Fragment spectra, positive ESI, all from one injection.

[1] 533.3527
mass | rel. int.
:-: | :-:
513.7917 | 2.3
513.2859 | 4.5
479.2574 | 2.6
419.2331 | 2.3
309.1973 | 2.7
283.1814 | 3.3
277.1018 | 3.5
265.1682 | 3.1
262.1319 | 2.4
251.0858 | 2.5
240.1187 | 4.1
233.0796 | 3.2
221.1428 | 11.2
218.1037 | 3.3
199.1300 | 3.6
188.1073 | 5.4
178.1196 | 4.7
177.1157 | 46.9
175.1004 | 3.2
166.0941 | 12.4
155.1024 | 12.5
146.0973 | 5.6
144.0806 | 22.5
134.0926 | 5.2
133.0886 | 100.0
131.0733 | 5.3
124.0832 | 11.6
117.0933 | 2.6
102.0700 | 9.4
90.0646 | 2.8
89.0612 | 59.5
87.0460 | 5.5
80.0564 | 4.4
Low-mass fragments fit 89.0612 C4H9O2+, 87.0460 C4H7O2+. No confident formula. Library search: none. tR 237 s.

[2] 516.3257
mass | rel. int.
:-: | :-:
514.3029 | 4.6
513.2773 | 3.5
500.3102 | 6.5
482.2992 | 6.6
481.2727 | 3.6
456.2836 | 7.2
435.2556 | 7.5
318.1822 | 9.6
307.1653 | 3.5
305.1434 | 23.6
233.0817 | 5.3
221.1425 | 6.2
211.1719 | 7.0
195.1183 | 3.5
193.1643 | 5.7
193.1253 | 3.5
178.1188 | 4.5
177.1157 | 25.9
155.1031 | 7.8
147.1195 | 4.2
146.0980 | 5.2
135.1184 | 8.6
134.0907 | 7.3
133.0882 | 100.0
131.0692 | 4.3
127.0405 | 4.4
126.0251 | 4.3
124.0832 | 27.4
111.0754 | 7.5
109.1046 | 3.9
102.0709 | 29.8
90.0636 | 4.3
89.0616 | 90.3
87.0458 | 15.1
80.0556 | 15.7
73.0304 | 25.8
Low-mass fragments fit 135.1184 C10H15+, 89.0616 C4H9O2+, 87.0458 C4H7O2+, 73.0304 C3H5O2+. No confident formula. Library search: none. tR 238 s.

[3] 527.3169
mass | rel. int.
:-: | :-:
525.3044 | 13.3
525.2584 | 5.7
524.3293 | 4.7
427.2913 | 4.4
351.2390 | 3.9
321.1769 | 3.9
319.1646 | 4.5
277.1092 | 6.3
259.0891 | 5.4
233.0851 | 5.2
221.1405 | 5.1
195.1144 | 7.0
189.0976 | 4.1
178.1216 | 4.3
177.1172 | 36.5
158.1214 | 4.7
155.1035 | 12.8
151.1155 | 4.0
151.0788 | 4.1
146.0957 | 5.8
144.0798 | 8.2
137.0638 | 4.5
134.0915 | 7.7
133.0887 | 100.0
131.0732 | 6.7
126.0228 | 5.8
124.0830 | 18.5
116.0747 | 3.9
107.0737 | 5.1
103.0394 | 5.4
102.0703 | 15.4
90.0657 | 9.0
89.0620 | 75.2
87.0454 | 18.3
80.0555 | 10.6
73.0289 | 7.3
Low-mass fragments fit 87.0454 C4H7O2+, 73.0289 C3H5O2+. No confident formula. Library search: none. tR 239 s.

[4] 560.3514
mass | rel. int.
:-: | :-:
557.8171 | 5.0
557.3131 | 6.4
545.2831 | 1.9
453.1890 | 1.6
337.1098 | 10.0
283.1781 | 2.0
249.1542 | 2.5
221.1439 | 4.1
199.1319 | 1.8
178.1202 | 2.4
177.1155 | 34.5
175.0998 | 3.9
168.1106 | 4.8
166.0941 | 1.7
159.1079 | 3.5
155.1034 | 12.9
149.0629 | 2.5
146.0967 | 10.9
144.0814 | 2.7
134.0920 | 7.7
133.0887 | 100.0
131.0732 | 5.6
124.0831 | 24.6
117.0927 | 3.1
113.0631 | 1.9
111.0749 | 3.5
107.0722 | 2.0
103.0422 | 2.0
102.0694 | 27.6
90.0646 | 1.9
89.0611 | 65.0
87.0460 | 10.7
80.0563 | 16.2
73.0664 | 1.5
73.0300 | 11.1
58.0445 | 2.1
Low-mass fragments fit 89.0611 C4H9O2+, 87.0460 C4H7O2+, 73.0300 C3H5O2+. No confident formula. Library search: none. tR 242 s.

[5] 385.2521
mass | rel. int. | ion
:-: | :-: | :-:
385.2528 | 100.0 | C17H33N6O4+ (precursor)
350.2199 | 9.6 | C17H28N5O3+
326.2022 | 11.6 | 
309.2303 | 7.0 | C16H29N4O2+
308.2266 | 7.6 | C12H30N5O4+
308.1935 | 12.4 | 
307.2094 | 9.0 | C11H27N6O4+
290.2110 | 10.1 | 
277.1059 | 6.9 | 
210.1534 | 12.5 | 
207.0561 | 6.8 | C13H7N2O+
196.0869 | 15.6 | C12H10N3+
193.1269 | 12.4 | 
176.1252 | 9.3 | 
175.1217 | 94.4 | C11H15N2+
174.0760 | 11.7 | 
165.1344 | 7.5 | C5H17N4O2+
161.0685 | 7.7 | 
158.0947 | 29.7 | 
152.0631 | 6.8 | 
147.1193 | 22.3 | 
139.0565 | 11.0 | 
137.0996 | 7.2 | 
133.1001 | 6.5 | C10H13+
131.0882 | 6.7 | 
130.1000 | 19.8 | 
123.0837 | 7.2 | 
121.1041 | 6.4 | 
116.0727 | 43.0 | C5H10NO2+
115.0882 | 7.4 | C5H11N2O+
114.1051 | 9.2 | 
112.0884 | 24.7 | 
107.0864 | 10.0 | C8H11+
105.0727 | 9.7 | 
91.0256 | 6.2 | 
70.0673 | 9.9 | 
Tentative composition C17H33N6O4+. A better scan would help confirm this. tR 242 s.

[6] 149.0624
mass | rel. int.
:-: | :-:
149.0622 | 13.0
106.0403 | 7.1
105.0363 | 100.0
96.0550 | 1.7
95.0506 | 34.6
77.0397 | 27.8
Ranked ion formulas (unconfirmed): C6H13O2S+ (score 0.46, explains 84%). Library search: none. tR 243 s.

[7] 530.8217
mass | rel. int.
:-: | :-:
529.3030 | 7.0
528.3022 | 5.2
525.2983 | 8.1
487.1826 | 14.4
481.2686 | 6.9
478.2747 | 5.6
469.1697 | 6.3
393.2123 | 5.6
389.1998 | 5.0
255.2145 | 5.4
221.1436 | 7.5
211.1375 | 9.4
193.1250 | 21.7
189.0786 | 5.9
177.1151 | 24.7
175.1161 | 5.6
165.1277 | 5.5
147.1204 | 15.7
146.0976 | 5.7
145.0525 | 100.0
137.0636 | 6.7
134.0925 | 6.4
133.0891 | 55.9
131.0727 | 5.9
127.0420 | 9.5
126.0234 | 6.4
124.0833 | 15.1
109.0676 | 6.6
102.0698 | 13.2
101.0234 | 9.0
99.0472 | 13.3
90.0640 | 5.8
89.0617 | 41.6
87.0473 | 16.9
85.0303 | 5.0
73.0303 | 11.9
Low-mass fragments fit 89.0617 C4H9O2+, 85.0303 C4H5O2+, 73.0303 C3H5O2+. No confident formula. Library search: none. tR 247 s.

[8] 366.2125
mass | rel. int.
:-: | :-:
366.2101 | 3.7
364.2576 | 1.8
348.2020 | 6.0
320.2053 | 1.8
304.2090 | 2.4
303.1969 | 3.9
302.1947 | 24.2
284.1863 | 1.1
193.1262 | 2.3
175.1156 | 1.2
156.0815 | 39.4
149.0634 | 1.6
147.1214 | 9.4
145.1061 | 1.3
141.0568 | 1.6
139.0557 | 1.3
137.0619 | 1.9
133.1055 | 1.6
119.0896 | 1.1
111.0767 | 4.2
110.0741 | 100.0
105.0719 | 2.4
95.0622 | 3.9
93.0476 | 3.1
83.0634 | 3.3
Mass differences fit CH2O2 + H2O to 302.1947. Ranked ion formulas (unconfirmed): C20H32NO3S+ (score 0.60, explains 82%). Assuming C20H32NO3S+: assigned ions: 348.2020 C20H30NO2S+, 302.1947 C19H28NS+, 156.0815 C11H10N+, 147.1214 C8H19S+. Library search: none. tR 248 s.

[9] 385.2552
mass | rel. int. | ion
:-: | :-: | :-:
385.2558 | 34.8 | C17H33N6O4+ (precursor)
350.2150 | 4.2 | 
308.1920 | 6.3 | 
307.2097 | 2.8 | 
262.1871 | 7.7 | C10H24N5O3+
240.0740 | 4.0 | 
230.1079 | 3.3 | 
229.1035 | 50.5 | C7H13N6O3+
212.0766 | 2.8 | 
211.0930 | 4.6 | C7H11N6O2+
210.1539 | 5.0 | 
194.0650 | 3.4 | 
193.1281 | 9.1 | C6H17N4O3+
188.0766 | 9.2 | C5H10N5O3+
185.0852 | 6.2 | 
184.0815 | 100.0 | C6H10N5O2+
183.0974 | 29.2 | C6H11N6O+
176.1265 | 3.2 | 
175.1234 | 40.6 | C11H15N2+
168.0855 | 4.4 | 
159.0944 | 3.4 | 
158.0957 | 11.9 | C11H12N+
156.0855 | 17.7 | 
147.1223 | 7.8 | 
146.0647 | 7.8 | 
144.0840 | 3.1 | 
133.1050 | 4.1 | 
130.1024 | 5.8 | 
130.0689 | 27.6 | 
129.0726 | 3.4 | 
119.0886 | 2.7 | 
116.0741 | 13.5 | 
115.0891 | 3.3 | 
112.0889 | 7.1 | 
95.0608 | 3.8 | 
70.0664 | 6.5 | C4H8N+
Ion C17H33N6O4+, likely [M+H]+ of C17H32N6O4; structure open. A better scan would help confirm this. tR 248 s.

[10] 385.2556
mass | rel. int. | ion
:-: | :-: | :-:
385.2559 | 91.7 | C17H33N6O4+ (precursor)
367.2438 | 3.8 | 
350.2185 | 8.8 | C17H28N5O3+
326.2051 | 3.3 | 
322.2223 | 4.3 | C16H28N5O2+
309.1994 | 3.2 | 
308.1945 | 16.6 | C16H26N3O3+
307.2104 | 7.6 | C11H27N6O4+
304.2101 | 3.0 | 
264.2018 | 2.4 | 
262.1875 | 13.0 | C10H24N5O3+
211.1548 | 2.3 | 
210.1550 | 16.1 | C6H20N5O3+
193.1280 | 19.2 | C6H17N4O3+
176.1256 | 6.3 | 
175.1241 | 100.0 | C11H15N2+
165.1320 | 6.8 | 
159.0997 | 2.1 | 
158.0971 | 28.7 | C11H12N+
157.1128 | 3.2 | 
154.0908 | 3.2 | 
147.1212 | 15.6 | 
140.0856 | 4.9 | 
137.0640 | 2.2 | 
133.1042 | 7.4 | 
130.1011 | 16.2 | 
117.0772 | 2.7 | 
116.0738 | 32.5 | 
115.0899 | 12.0 | 
114.1059 | 6.0 | 
113.0737 | 2.0 | 
112.0898 | 22.1 | 
97.0772 | 2.5 | 
95.0630 | 6.2 | 
72.0838 | 2.2 | 
70.0674 | 16.6 | 
Ion C17H33N6O4+, likely [M+H]+ of C17H32N6O4; structure open. tR 251 s.

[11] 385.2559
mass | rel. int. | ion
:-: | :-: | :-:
385.2560 | 100.0 | C17H33N6O4+ (precursor)
371.2692 | 2.8 | 
367.2444 | 4.6 | C17H31N6O3+
353.2570 | 6.6 | 
350.2166 | 6.0 | C17H28N5O3+
326.2066 | 3.6 | C16H28N3O4+
322.2234 | 4.3 | C16H28N5O2+
309.1980 | 2.8 | 
308.1938 | 15.6 | C16H26N3O3+
307.2120 | 6.4 | 
264.2048 | 3.3 | 
262.1880 | 11.6 | C10H24N5O3+
211.1540 | 3.3 | 
210.1556 | 14.9 | C6H20N5O3+
193.1285 | 15.5 | C6H17N4O3+
176.1272 | 4.6 | 
175.1241 | 88.1 | C11H15N2+
165.1325 | 4.8 | 
159.1025 | 2.4 | 
158.0965 | 25.8 | C11H12N+
157.1099 | 3.9 | 
154.0912 | 3.2 | 
151.1164 | 2.3 | 
147.1209 | 11.5 | 
145.1047 | 2.9 | 
141.0602 | 3.1 | 
140.0841 | 4.2 | 
133.1049 | 7.3 | 
130.1017 | 14.0 | 
119.0903 | 2.9 | 
116.0736 | 28.0 | 
115.0896 | 8.1 | 
114.1052 | 4.9 | 
112.0899 | 18.9 | 
95.0625 | 4.9 | 
70.0672 | 11.3 | C4H8N+
Ion C17H33N6O4+, likely [M+H]+ of C17H32N6O4; structure open. tR 253 s.

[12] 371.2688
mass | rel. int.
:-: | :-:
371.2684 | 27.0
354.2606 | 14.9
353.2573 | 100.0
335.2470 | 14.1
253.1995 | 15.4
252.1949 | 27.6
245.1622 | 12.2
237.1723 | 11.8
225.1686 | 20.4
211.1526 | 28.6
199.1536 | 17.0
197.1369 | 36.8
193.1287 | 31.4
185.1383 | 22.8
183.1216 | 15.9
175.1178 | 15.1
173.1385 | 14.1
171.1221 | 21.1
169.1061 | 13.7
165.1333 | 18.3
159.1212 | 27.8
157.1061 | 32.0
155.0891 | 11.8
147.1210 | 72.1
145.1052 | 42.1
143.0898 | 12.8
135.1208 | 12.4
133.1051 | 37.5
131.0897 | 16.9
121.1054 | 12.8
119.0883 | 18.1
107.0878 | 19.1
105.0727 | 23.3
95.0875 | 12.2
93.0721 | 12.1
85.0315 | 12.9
Mass differences fit H2O to 353.2573, 2 H2O to 335.2470. Low-mass fragments fit 95.0875 C7H11+. No confident formula. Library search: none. tR 253 s.

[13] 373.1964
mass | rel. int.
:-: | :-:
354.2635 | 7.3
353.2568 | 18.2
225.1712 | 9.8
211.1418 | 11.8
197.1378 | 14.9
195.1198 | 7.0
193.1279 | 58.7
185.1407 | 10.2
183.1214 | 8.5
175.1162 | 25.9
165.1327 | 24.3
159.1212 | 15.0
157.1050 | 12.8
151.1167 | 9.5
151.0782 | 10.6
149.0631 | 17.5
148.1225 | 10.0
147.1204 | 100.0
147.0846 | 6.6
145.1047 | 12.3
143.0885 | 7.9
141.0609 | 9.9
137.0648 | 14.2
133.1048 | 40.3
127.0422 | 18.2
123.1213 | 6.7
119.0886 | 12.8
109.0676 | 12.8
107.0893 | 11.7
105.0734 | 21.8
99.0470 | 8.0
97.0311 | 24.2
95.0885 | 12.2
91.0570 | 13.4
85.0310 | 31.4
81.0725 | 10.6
Mass differences fit C6H10O5 to 211.1418. No confident formula. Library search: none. tR 254 s.

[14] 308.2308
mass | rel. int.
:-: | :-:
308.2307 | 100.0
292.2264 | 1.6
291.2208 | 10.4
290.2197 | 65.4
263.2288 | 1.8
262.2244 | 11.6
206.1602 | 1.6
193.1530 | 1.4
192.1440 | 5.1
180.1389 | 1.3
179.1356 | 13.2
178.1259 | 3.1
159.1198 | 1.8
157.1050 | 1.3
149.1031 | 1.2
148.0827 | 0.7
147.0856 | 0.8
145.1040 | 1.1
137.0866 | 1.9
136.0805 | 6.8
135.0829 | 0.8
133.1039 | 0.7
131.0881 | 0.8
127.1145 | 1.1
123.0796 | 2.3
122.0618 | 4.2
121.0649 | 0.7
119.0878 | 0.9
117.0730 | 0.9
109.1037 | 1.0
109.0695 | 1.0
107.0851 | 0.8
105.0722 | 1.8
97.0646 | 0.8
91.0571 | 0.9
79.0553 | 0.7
Mass differences fit H2O to 290.2197, CH2O2 to 262.2244. No confident formula. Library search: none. tR 256 s.

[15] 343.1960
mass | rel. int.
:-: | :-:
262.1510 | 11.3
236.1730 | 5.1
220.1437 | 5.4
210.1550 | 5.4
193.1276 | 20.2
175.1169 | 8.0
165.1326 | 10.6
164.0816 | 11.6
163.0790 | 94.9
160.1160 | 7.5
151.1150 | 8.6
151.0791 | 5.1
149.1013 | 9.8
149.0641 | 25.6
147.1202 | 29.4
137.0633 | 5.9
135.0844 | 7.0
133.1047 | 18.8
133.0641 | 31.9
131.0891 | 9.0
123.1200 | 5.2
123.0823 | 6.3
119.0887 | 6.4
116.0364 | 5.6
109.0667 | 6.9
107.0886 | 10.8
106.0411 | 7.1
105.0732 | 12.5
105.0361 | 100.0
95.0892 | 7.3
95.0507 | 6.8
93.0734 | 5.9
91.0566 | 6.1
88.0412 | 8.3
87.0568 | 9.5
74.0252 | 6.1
Low-mass fragments fit 123.0823 C8H11O+, 109.0667 C7H9O+, 88.0412 C3H6NO2+, 87.0568 C3H7N2O+, 74.0252 C2H4NO2+. No confident formula. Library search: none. tR 261 s.

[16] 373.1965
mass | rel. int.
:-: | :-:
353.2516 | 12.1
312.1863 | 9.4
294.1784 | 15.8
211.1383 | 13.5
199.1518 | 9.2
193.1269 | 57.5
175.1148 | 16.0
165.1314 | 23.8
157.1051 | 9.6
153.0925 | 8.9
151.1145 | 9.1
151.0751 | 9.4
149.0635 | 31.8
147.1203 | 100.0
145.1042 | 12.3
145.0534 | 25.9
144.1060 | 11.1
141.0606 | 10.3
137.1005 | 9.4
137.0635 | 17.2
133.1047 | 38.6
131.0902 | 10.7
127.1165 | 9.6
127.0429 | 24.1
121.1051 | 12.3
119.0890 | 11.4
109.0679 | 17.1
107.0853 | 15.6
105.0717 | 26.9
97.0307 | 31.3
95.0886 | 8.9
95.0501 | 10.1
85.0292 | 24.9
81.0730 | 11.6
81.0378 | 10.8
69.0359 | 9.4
Tentative composition C20H30NaO5+. This ion alone may not settle the call. Some main peaks are unassigned, so the spectrum may be mixed. tR 262 s.

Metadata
Species: Homo sapiens
Mass spectrometer: maXis
Preparation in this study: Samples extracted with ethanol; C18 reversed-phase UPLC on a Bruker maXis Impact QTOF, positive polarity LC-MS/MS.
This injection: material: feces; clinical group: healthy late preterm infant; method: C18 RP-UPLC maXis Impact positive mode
